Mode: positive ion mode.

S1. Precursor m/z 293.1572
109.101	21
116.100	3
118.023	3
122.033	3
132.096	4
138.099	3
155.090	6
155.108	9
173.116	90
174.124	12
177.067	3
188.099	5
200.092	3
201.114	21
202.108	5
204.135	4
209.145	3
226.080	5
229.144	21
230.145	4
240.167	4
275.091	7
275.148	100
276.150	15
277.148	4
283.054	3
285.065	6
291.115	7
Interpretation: Neutral losses: H2O to 275.148, CH2O2 + H2O to 229.144. Tentative formulas, best first: C13H25O7+ 0.91. Top candidate: [M+H]+ of C13H24O7. Assuming C13H25O7+: fragment formulas: 275.148 C13H23O6+, 229.144 C12H21O4+, 201.114 C10H17O4+, 173.116 C9H17O3+, 155.108 C9H15O2+, 109.101 C8H13+. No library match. Retention 2.8 min.

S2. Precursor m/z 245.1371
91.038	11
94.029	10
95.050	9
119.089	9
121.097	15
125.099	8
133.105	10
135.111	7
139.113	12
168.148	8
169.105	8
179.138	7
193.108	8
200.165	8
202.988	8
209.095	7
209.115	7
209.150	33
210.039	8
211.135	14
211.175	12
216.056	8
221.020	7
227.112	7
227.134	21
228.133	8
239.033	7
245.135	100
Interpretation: Neutral losses: 2 H2O to 209.115. Low-mass fragments fit 135.111 C5H15N2O2+, 91.038 C3H7O3+. No confident formula. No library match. Retention 2.8 min.

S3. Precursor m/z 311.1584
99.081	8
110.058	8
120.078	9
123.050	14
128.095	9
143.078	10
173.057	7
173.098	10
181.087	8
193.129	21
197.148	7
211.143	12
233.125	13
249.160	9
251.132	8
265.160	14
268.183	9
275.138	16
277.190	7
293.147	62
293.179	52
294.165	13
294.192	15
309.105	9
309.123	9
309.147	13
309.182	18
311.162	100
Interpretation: Neutral losses: H2O to 293.147, 2 H2O to 275.138. No confident formula. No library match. Retention 2.8 min.

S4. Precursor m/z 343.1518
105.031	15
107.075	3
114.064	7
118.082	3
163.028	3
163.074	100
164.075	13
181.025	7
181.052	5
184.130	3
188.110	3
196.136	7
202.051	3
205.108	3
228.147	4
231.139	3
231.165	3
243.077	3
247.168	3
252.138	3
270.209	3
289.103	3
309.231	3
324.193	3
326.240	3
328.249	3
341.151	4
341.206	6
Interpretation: [M+H]+ of C20H22O5; probably Di(propylene glycol) dibenzoate, CC(COCC(C)OC(=O)c1ccccc1)OC(=O)c1ccccc1 or a near isomer. Confidence 0.74. Retention 2.8 min.
Annotated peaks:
- 163.074 C10H11O2+
Chance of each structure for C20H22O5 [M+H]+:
- Di(propylene glycol) dibenzoate, CC(COCC(C)OC(=O)c1ccccc1)OC(=O)c1ccccc1 (0.43)
- 2-(2-benzoyloxypropoxy)propyl benzoate, CC(COC(=O)c1ccccc1)OCC(C)OC(=O)c1ccccc1 (0.05)
- other (0.52)

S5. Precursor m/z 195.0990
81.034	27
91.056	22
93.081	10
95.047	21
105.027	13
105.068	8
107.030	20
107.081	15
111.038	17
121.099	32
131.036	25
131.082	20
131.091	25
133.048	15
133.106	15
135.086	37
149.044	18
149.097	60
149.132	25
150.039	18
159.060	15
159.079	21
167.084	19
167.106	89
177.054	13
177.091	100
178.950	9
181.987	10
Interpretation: Neutral losses: CO to 167.106, 2 H2O to 159.079, CH2O2 + H2O to 131.082, C2H2O3 to 121.099. Tentative formulas, best first: C11H15O3+ 0.63. Assuming C11H15O3+: fragments: 177.091 C11H13O2+, 167.106 C10H15O2+, 159.079 C11H11O+, 149.097 C10H13O+, 105.068 C8H9+, 91.056 C7H7+, 81.034 C5H5O+. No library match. Retention 2.8 min.

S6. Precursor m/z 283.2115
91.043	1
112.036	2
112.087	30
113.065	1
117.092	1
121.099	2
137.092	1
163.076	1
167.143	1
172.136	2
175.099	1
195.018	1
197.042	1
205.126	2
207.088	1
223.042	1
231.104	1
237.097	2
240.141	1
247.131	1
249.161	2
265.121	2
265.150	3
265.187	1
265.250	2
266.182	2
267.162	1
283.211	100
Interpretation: Tentative formulas, best first: C14H27N4O2+ 0.37. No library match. Retention 2.8 min.

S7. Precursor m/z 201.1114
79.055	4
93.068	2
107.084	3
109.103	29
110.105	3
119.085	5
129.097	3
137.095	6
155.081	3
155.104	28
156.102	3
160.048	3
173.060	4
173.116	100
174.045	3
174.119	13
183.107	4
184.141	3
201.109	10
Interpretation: The ion is C10H17O4+. A better scan would help confirm this. Confidence 0.97. Retention 2.8 min.
Annotated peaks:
- 109.103 C8H13+ (C2H4O4 lost)
- 119.085 C9H11+ (CH6O4 lost)
- 137.095 C9H13O+ (CH2O2 + H2O lost)
- 173.116 C9H17O3+ (CO lost)
Chance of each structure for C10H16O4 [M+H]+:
- Camphoric acid, CC1(C(=O)O)CCC(C(=O)O)C1(C)C (0.39)
- other (0.61)

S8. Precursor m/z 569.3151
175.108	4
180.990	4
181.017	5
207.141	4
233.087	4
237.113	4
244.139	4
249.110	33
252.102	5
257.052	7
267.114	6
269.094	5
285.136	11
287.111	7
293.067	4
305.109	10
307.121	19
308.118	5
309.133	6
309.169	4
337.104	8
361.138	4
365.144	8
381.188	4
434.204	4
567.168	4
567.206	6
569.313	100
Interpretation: [M+Na]+ of C24H50O13; best candidate, uncertain: dodecaethylene glycol, OCCOCCOCCOCCOCCOCCOCCOCCOCCOCCOCCOCCO. This ion alone may not settle the call. Confidence 0.65. Retention 2.9 min.
Annotated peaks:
- 237.113 C13H17O4+
- 257.052 C7H13O10+
- 285.136 C14H21O6+
- 305.109 C9H21O11+
- 307.121 C16H19O6+
- 361.138 C12H25O12+
- 365.144 C13H26NaO10+
- 569.313 C24H50NaO13+ precursor

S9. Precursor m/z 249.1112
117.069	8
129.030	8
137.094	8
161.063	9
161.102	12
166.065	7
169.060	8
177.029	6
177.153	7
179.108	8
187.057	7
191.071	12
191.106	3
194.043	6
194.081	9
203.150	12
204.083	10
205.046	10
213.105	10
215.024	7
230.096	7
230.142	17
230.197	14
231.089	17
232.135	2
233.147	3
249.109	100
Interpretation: Ion formula probably C14H17O4+. A better scan would help confirm this. Retention 2.9 min.

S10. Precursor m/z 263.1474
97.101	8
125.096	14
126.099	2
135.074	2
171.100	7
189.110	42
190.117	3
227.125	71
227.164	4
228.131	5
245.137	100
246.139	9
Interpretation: Likely formula C12H22O6 ([M+H]+, ion C12H23O6+). A better scan would help confirm this. Confidence 0.89. Retention 2.9 min.
Annotated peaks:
- 97.101 C7H13+
- 125.096 C8H13O+
- 245.137 C12H21O5+ (H2O lost)

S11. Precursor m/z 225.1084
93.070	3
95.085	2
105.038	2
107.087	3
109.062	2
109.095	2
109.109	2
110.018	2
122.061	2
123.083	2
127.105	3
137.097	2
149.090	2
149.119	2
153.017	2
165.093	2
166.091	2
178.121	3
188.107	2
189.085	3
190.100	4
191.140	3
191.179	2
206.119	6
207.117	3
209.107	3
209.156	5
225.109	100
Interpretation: Ion formula probably C10H18NaO4+. This ion alone may not settle the call. Retention 2.9 min.

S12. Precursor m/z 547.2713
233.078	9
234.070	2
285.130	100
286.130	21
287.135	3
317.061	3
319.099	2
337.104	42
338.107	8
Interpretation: Tentatively the lipid MG 9:1;O2 (C12H22O6, [2M+Na]+). This ion alone may not settle the call. Confidence 0.53. Retention 3.0 min.

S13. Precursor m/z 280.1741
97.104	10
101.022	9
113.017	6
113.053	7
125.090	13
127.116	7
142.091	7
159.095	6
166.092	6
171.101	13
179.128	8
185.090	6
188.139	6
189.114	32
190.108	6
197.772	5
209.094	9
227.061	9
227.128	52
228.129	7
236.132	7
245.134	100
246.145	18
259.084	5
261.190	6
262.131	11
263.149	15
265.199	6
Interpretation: Ion formula probably C12H26NO6+. Retention 3.0 min.

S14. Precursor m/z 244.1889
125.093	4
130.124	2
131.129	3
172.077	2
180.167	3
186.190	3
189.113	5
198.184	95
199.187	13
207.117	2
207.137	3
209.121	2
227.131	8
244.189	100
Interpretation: Likely formula C13H25NO3 ([M+H]+, ion C13H26NO3+). A better scan would help confirm this. Confidence 0.74. Retention 3.0 min.
Annotated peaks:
- 198.184 C12H24NO+ (CH2O2 lost)
- 244.189 C13H26NO3+ precursor

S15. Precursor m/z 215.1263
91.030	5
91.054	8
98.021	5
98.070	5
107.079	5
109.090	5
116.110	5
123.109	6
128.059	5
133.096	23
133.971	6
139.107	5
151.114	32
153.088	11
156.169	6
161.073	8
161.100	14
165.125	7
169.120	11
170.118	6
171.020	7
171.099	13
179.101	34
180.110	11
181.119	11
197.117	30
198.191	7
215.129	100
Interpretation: Ion formula probably C11H19O4+. A better scan would help confirm this. Retention 3.0 min.

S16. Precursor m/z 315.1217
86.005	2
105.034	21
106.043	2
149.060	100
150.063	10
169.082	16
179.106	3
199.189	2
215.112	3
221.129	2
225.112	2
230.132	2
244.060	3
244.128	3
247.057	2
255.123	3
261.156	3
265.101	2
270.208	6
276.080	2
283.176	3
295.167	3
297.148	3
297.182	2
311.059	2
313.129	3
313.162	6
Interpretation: Likely Diethylene glycol dibenzoate, O=C(OCCOCCOC(=O)c1ccccc1)c1ccccc1 (C18H18O5, [M+H]+). A better scan would help confirm this. Confidence 0.86. Retention 3.1 min.
Annotated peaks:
- 105.034 C7H5O+ benzoyl
- 149.060 C9H9O2+ (piece *CCOC(=O)c1ccccc1)
Chance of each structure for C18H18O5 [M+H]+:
- Diethylene glycol dibenzoate, O=C(OCCOCCOC(=O)c1ccccc1)c1ccccc1 (0.86)
- other (0.14)

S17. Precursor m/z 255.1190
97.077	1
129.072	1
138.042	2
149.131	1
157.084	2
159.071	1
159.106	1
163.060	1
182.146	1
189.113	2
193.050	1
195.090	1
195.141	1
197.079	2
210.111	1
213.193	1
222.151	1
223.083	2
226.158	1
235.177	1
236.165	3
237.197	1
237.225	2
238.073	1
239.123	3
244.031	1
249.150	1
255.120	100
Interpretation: The ion is C11H20NaO5+. This ion alone may not settle the call. Retention 3.1 min.

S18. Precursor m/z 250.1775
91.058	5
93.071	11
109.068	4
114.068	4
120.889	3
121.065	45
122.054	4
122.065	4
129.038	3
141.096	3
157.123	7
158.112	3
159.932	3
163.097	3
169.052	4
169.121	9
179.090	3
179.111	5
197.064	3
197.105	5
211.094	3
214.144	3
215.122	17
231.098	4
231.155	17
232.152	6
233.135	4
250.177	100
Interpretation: No confident formula. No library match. Retention 3.1 min.

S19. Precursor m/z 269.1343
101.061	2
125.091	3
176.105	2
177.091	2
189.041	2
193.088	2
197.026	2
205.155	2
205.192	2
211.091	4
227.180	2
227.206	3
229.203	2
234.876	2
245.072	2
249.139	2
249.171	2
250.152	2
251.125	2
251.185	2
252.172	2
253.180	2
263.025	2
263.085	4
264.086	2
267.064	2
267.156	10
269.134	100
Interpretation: Neutral losses: H2O to 251.125. Low-mass fragments fit 101.061 C5H9O2+. No confident formula. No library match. Retention 3.1 min.

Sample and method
Organism or sample type: Homo sapiens
Instrument: maXis
Method: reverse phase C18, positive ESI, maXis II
Extract: 80% methanol
Treatment: decomposition of donor body outdoors
Material: skin swab
Clinical group: deceased
Study: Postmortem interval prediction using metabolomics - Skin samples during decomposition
